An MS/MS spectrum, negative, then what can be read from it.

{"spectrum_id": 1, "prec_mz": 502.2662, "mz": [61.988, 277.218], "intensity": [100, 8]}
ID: Formula candidates: C24H40NO10-, score 0.82. CE 27.5.

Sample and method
Species named by the depositors: Phyllostachys edulis
MS platform: Q Exactive
Data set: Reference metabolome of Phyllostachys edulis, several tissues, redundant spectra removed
